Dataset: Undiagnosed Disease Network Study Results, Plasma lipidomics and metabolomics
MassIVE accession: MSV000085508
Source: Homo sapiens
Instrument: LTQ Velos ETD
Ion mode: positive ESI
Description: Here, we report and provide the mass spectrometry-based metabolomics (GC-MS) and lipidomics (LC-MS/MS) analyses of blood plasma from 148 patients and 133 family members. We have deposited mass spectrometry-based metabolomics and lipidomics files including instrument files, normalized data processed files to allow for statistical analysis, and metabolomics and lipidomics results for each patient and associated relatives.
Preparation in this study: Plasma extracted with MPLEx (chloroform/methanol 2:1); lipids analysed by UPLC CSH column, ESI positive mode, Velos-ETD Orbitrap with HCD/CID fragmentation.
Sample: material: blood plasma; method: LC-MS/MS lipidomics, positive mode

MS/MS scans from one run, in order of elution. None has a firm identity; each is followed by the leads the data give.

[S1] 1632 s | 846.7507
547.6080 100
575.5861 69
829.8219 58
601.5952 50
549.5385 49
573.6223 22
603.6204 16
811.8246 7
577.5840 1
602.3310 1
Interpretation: The ion is C53H100NO6+. A better scan would help confirm this.

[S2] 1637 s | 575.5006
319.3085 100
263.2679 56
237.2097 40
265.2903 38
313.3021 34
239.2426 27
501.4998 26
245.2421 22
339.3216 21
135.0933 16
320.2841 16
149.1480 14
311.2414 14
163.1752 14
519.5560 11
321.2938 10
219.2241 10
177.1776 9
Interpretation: The ion is C37H67O4+. A better scan would help confirm this.

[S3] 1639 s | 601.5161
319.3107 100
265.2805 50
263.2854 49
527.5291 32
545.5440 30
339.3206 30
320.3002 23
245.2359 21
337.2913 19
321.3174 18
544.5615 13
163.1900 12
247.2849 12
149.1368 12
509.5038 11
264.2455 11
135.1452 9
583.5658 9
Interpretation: Best ion formula, uncertain: C39H69O4+. A better scan would help confirm this.

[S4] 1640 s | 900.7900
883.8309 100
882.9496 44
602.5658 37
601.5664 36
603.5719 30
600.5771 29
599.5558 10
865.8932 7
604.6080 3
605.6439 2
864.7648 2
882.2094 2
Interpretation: Best ion formula, uncertain: C57H104NO6+. The selected precursor is its M+2 isotope peak.

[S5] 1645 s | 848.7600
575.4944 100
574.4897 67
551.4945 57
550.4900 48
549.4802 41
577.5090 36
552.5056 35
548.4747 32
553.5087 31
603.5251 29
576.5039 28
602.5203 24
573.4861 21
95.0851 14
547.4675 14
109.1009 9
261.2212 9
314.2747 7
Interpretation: The ion is C53H100NO6+. The selected precursor is its M+2 isotope peak.

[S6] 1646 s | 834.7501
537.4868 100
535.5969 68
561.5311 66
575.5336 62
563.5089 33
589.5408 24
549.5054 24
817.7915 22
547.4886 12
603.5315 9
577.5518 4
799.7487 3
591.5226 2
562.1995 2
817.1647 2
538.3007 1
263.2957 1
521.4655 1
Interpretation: Best ion formula, uncertain: C52H100NO6+.

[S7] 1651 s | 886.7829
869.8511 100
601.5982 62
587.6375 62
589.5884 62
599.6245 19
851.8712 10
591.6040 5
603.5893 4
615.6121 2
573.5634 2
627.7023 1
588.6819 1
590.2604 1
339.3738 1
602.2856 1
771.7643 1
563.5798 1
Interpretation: Best ion formula, uncertain: C56H104NO6+. A better scan would help confirm this.

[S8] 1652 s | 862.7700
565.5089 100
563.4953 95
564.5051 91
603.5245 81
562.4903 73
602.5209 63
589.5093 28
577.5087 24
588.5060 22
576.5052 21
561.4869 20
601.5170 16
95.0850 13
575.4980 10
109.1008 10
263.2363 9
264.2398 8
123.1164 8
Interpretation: Best ion formula, uncertain: C54H102NO6+. The selected precursor is its M+2 isotope peak.

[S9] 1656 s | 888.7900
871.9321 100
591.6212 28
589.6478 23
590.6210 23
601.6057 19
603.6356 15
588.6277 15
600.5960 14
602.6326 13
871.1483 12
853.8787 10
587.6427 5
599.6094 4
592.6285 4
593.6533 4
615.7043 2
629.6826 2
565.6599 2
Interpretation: The ion is C56H104NO6+. The selected precursor is its M+2 isotope peak.

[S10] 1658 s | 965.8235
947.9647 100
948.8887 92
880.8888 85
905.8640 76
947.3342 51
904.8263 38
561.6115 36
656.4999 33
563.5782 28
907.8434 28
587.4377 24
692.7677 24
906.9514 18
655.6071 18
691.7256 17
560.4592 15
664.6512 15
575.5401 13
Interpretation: Best ion formula, uncertain: C61H109N2O6+. This ion alone may not settle the call.

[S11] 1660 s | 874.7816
575.6484 100 C41H83+
603.6142 54
857.8655 26
576.4732 9
601.7334 7
577.4975 6
604.4974 5
858.8486 3
839.8600 2
552.6266 1
553.6111 1
Interpretation: Best ion formula, uncertain: C55H104NO6+.

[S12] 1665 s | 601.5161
601.5184 100 C39H69O4+ (precursor)
95.0852 40 C7H11+
109.1010 29 C8H13+
121.1011 23 C9H13+
135.1167 23 C10H15+
263.2367 19 C18H31O+
123.1167 17 C9H15+
265.2523 16 C18H33O+
149.1324 14 C11H17+
97.1008 13 C7H13+
93.0696 10 C7H9+
107.0853 10 C8H11+
137.1324 9 C10H17+
163.1481 9 C12H19+
247.2417 8 C18H31+
245.2262 7 C18H29+
175.1480 7 C13H19+
111.1166 7 C8H15+
Interpretation: Likely formula C39H70O5 ([M+H-H2O]+, ion C39H69O4+). Confidence 0.85.

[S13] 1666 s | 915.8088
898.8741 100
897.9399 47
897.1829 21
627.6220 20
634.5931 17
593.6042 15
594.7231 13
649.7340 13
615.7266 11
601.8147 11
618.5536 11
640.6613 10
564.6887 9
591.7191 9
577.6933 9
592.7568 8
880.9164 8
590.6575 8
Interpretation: Best ion formula, uncertain: C57H107N2O6+. This ion alone may not settle the call.

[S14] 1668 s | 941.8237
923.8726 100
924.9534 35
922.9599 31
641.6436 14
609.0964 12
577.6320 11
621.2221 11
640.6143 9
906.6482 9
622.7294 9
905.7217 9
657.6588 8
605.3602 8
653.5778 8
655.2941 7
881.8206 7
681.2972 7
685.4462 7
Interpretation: Best ion formula, uncertain: C59H109N2O6+. This ion alone may not settle the call.

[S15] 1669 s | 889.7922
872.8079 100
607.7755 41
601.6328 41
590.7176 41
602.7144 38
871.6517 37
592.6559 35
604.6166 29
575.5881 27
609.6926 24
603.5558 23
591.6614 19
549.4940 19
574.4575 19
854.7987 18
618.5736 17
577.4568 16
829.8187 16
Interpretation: Best ion formula, uncertain: C55H105N2O6+. This ion alone may not settle the call.

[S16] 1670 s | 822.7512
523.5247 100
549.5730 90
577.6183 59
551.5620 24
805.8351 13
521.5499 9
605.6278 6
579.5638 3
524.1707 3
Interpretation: Best ion formula, uncertain: C51H100NO6+.

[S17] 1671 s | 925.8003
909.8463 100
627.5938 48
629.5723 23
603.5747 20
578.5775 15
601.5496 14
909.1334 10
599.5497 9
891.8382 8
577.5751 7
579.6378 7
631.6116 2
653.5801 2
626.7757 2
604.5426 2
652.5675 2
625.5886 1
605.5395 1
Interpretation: Best ion formula, uncertain: C59H106NO6+. The selected precursor is its M+1 isotope peak.

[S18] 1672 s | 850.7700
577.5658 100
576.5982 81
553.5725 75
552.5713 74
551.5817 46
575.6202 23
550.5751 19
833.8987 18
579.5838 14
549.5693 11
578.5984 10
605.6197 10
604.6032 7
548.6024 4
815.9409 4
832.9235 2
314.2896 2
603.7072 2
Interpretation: Best ion formula, uncertain: C53H102NO6+. The selected precursor is its M+2 isotope peak.

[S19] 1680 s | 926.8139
909.8136 100 C59H107NO5+•
577.5594 29 C41H71N+•
627.5792 27
653.5868 27 C44H77O3+
603.5468 12
625.5750 7 C39H77O5+
891.8424 6
629.5724 6
315.3564 3
910.4847 2
601.5690 2
297.2501 1
339.3207 1
575.6017 1
605.5836 1
313.3072 1
631.6394 1
Interpretation: Best ion formula, uncertain: C59H108NO6+. Confidence 0.74.

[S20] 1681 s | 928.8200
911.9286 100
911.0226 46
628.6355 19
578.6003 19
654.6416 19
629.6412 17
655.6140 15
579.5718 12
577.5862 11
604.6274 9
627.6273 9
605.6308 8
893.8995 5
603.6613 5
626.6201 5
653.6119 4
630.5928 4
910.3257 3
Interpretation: The ion is C59H108NO6+. The selected precursor is its M+2 isotope peak.

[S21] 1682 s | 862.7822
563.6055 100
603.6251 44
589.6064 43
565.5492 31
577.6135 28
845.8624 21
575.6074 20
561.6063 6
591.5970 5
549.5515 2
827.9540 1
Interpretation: The ion is C54H104NO6+. A better scan would help confirm this.

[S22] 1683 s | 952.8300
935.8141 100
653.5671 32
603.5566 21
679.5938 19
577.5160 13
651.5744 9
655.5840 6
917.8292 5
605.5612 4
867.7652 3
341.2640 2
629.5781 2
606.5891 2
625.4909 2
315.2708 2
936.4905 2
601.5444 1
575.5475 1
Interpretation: Best ion formula, uncertain: C61H110NO6+. A better scan would help confirm this.

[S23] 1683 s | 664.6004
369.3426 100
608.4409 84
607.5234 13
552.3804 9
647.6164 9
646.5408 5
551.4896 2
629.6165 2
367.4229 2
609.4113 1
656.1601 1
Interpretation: Best ion formula, uncertain: C45H78NO2+.

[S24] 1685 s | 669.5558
301.2133 100 C18H30NaO2+
669.5570 72 C45H74NaO2+ (precursor)
369.3508 14 C27H45+
302.2160 5
161.1322 5 C12H17+
147.1167 5 C11H15+
135.1166 3
175.1479 3
149.1322 3
109.1008 3
95.0850 2
123.1167 2
243.2094 2
215.1792 2
121.1011 2
311.2935 1
303.2279 1
257.2267 1
Interpretation: A weak lead: CE 18:3, C45H74O2, [M+Na]+. Confidence 0.55.

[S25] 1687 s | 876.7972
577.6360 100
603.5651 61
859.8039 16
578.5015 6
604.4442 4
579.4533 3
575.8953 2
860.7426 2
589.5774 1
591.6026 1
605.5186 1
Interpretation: Best ion formula, uncertain: C55H106NO6+.
